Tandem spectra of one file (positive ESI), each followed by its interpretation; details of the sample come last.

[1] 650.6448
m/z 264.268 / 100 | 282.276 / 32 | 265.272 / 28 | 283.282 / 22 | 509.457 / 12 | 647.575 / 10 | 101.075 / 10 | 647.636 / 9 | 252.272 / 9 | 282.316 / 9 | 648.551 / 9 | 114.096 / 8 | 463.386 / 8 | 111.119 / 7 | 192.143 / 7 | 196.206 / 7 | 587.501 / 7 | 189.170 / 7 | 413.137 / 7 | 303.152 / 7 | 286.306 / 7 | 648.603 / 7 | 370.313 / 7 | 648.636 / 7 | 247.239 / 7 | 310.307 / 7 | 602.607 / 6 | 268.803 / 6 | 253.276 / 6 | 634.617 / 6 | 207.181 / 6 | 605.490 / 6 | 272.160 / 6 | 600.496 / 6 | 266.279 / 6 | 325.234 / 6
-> C42H84NO3+; most likely C42H83NO3 as [M+H]+. No structure assigned. Retention time: 697 s.

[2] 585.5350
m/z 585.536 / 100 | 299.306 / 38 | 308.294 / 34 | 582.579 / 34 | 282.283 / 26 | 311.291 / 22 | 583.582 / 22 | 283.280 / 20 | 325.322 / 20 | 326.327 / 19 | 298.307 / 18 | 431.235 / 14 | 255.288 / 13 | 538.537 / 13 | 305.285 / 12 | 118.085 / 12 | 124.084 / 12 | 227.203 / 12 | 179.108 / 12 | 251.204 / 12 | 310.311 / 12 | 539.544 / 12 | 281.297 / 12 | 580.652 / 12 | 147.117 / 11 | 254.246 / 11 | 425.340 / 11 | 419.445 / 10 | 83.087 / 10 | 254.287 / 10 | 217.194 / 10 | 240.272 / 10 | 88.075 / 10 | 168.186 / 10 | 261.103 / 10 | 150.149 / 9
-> Best ion formula, uncertain: C36H70N2NaO2+. This ion alone may not settle the call. Retention time: 663 s.

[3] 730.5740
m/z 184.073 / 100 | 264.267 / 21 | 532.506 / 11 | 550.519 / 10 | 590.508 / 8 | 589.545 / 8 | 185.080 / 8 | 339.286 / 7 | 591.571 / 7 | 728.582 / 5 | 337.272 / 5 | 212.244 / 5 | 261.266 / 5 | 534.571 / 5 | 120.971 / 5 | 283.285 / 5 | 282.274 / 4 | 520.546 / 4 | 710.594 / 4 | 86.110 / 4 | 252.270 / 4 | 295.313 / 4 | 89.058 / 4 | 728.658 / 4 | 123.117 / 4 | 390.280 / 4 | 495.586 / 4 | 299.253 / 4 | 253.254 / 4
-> Best ion formula, uncertain: C41H81NO7P+. Class: Glycerophospholipids. (p = 0.83). Retention time: 687 s.

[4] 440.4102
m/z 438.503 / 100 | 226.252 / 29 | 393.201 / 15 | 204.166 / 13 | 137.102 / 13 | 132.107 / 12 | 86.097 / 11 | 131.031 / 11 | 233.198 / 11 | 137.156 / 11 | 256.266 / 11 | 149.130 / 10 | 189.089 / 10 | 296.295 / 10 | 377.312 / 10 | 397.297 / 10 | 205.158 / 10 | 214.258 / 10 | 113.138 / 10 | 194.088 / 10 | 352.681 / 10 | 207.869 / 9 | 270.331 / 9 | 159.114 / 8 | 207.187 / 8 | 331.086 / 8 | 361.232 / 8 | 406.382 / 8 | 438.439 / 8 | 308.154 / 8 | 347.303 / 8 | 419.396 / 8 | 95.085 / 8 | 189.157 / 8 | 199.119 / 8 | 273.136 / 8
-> Main product ions: 296.295 C19H38NO+, 226.252 C15H32N+, 205.158 C14H21O+, 95.085 C7H11+. Best ion formula, uncertain: C27H54NO3+. Much of the strong signal is not assigned to this ion. Retention time: 647 s.

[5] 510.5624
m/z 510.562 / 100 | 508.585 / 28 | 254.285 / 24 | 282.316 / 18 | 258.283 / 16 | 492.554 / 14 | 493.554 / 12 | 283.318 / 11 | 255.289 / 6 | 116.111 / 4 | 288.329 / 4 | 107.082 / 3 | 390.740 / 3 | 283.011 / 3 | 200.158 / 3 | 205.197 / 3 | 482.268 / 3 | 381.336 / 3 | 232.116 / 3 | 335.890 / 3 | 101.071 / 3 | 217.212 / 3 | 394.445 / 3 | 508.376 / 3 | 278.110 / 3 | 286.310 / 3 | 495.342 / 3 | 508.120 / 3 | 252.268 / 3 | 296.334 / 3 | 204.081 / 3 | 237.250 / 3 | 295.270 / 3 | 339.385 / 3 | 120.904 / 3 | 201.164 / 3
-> Precursor loses H2O to 492.554. Best ion formula, uncertain: C34H72NO+. This scan alone may not settle the call. Retention time: 654 s.

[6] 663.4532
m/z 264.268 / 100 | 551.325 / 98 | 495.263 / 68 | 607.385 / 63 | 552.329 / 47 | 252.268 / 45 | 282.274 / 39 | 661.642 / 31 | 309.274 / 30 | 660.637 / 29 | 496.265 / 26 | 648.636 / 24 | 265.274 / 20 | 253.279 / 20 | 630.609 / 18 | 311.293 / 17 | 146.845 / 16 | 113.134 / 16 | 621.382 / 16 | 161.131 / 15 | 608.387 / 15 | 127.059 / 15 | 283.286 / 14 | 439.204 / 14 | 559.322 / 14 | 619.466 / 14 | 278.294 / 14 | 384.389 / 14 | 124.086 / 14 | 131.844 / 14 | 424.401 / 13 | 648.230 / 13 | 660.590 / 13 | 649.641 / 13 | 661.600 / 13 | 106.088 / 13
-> The ion is C42H64O4P+. Much of the strong signal is not assigned to this ion. Retention time: 637 s.

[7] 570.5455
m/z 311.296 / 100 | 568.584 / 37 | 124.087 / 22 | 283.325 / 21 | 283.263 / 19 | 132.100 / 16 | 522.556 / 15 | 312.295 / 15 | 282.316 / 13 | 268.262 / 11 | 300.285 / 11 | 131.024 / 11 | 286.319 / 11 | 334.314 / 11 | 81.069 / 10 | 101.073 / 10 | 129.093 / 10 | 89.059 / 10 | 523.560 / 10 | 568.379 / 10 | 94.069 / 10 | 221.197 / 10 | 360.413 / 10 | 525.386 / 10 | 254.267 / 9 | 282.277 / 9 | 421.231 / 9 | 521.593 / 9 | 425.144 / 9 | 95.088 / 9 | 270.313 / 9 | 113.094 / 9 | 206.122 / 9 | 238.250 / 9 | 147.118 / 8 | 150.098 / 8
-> Fragments: 311.296 C20H39O2+, 283.263 C18H35O2+, 282.316 C19H40N+, 282.277 C18H36NO+, 268.262 C17H34NO+, 81.069 C6H9+. Best ion formula, uncertain: C35H72NO4+. (p = 0.60). Retention time: 690 s.

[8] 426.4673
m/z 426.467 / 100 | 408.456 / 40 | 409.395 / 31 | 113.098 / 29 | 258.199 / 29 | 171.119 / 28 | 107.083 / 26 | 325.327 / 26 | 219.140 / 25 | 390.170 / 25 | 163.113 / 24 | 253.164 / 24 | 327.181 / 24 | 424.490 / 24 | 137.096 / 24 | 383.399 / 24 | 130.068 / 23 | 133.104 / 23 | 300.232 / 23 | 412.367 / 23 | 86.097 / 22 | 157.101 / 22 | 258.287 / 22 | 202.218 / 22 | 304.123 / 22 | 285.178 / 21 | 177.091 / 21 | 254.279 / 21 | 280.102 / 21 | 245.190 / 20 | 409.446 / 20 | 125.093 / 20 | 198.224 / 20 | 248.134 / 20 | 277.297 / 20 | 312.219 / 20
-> Precursor loses H2O to 408.456. Fragment formulas: 408.456 C28H58N+, 86.097 C5H12N+. Best ion formula, uncertain: C28H60NO+. Much of the strong signal is not assigned to this ion. Retention time: 663 s.

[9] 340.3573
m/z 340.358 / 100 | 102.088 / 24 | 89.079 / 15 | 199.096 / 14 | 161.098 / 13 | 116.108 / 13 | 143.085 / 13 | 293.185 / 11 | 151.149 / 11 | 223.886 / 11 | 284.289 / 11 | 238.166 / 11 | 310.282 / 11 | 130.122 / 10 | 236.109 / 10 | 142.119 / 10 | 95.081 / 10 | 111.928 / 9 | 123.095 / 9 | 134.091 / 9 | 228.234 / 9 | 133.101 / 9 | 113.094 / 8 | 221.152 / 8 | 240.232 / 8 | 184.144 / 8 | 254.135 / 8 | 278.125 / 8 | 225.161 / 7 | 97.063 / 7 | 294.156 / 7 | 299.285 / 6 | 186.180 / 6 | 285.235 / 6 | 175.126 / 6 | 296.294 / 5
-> Best ion formula, uncertain: C22H46NO+. This scan alone may not settle the call. Retention time: 651 s.

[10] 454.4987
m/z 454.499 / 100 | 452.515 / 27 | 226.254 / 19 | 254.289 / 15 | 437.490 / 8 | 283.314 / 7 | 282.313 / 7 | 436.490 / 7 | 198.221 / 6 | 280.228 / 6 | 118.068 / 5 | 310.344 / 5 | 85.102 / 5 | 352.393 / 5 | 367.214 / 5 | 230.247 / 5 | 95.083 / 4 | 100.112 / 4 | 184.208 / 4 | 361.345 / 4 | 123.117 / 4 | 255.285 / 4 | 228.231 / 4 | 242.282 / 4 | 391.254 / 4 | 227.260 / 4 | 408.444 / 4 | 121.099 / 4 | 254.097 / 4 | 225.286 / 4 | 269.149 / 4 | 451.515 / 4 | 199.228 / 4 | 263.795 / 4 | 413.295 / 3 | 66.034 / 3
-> The ion is C30H64NO+. This scan alone may not settle the call. Retention time: 641 s.

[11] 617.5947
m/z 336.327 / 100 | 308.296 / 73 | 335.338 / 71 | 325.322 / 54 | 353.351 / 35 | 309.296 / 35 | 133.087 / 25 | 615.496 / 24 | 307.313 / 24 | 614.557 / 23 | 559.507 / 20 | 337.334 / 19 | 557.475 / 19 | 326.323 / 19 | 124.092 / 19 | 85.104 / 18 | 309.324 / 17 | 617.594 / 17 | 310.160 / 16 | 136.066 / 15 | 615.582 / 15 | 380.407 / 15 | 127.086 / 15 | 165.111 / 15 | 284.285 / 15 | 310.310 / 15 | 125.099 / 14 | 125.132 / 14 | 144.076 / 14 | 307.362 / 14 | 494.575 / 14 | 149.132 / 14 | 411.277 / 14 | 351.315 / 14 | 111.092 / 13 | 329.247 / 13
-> Best ion formula, uncertain: C40H77N2O2+. Retention time: 678 s.

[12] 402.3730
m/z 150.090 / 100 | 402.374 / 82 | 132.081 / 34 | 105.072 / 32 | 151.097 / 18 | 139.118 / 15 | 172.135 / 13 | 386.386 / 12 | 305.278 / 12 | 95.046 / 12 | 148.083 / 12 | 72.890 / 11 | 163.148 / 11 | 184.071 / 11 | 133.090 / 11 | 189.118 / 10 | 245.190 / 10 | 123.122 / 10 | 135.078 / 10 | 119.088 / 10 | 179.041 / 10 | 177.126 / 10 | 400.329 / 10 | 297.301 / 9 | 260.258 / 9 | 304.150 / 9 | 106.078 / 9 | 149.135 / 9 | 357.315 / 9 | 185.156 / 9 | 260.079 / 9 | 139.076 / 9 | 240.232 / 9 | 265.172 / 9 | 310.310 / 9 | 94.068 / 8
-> Best ion formula, uncertain: C27H48NO+. Retention time: 664 s.

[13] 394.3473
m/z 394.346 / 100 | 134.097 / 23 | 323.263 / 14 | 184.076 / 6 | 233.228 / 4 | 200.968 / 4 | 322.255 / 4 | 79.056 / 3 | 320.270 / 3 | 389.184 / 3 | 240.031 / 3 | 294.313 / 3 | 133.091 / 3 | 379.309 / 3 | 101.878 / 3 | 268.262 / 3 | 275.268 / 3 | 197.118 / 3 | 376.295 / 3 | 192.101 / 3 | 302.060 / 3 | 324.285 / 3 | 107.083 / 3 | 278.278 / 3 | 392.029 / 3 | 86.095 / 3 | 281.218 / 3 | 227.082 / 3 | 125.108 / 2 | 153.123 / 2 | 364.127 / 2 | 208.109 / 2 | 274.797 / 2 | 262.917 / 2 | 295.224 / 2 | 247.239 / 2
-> The ion is C28H44N+. This scan alone may not settle the call. Retention time: 648 s.

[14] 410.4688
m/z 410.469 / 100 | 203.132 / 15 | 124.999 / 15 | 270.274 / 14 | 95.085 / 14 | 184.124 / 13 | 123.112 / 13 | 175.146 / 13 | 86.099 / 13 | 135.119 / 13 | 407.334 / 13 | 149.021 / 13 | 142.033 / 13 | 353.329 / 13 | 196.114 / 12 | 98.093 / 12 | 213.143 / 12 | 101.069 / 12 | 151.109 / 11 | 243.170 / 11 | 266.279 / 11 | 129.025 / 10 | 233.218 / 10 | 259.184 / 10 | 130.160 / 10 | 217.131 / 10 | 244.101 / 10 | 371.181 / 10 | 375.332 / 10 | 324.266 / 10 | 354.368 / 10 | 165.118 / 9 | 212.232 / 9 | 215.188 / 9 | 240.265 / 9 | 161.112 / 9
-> Best ion formula, uncertain: C28H60N+. This scan alone may not settle the call. Much of the strong signal is not assigned to this ion. Retention time: 682 s.

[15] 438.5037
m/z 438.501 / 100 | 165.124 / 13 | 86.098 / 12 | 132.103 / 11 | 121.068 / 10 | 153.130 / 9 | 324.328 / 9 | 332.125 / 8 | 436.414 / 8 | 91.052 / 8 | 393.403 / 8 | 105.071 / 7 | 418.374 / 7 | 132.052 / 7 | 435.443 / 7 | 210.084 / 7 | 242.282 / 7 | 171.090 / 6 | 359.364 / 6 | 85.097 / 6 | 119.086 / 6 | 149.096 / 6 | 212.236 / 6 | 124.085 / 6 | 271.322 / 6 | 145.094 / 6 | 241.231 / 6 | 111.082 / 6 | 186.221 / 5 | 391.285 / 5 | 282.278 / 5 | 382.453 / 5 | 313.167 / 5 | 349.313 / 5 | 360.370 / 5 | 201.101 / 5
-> Best ion formula, uncertain: C30H64N+. Retention time: 648 s.

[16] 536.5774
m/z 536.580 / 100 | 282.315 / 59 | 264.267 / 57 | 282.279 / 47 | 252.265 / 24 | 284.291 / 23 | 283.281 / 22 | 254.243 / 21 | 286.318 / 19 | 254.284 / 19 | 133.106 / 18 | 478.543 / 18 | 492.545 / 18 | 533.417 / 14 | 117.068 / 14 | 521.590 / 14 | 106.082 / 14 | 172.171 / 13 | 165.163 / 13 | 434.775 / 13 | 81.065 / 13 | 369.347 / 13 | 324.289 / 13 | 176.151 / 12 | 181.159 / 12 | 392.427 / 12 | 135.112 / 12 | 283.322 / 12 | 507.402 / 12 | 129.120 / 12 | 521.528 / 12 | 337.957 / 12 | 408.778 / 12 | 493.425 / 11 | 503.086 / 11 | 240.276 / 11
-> Fragments with one fitting formula: 135.112 C5H15N2O2+. Tentative formulas, best first: C36H74NO+ 0.35. Retention time: 650 s.

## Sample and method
Organism listed for the study: Pseudomonas aeruginosa group
Mass spectrometer: maXis
Health: cystic fibrosis
Setting: pH 7
Material: sputum culture in artificial CF medium
Title: WinCF pH Experiments
Tags: cystic fibrosis
